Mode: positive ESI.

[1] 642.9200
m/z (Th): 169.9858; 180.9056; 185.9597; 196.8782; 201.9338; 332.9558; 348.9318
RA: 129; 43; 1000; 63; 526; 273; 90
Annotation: Likely inorganic or metal-containing ion. Confidence 0.65. Eluted at 0.3 min.

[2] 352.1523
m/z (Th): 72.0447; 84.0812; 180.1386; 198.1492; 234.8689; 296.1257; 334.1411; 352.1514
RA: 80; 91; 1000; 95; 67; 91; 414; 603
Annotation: Best ion formula, uncertain: C14H27NO7P+. This ion alone may not settle the call. Confidence 0.78. Eluted at 2.5 min.
Peak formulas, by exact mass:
m/z 72.0447 C3H6NO+
m/z 84.0812 C5H10N+
m/z 180.1386 C11H18NO+
m/z 198.1492 C11H20NO2+
m/z 296.1257 C11H23NO6P+ (loss of C3H4O)
m/z 334.1411 C14H25NO6P+ (loss of H2O)
m/z 352.1514 C14H27NO7P+ precursor

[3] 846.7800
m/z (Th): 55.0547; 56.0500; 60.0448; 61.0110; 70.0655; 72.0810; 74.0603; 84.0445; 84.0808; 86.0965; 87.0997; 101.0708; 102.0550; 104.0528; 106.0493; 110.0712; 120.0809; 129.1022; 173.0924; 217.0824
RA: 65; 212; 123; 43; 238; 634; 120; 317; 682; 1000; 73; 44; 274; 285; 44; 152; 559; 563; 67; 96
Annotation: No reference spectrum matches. Formula: undetermined. Low-mass fragments fit 173.0924 C7H13N2O3+, 129.1022 C6H13N2O+, 120.0809 C8H10N+, 110.0712 C5H8N3+, 102.0550 C4H8NO2+, 86.0965 C5H12N+, 84.0808 C5H10N+, 84.0445 C4H6NO+, 74.0603 C3H8NO+, 72.0810 C4H10N+, 70.0655 C4H8N+, 60.0448 C2H6NO+, 56.0500 C3H6N+, 55.0547 C4H7+. Eluted at 4.3 min.

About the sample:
Sample origin: Mus musculus
Acquired on: Q Exactive
Material: esophagus
Method: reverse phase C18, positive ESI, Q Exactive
Extract: methanol-water (1:1)
Data set: ABX 3D Mouse Plates 1-16
Keywords: 3DMouse
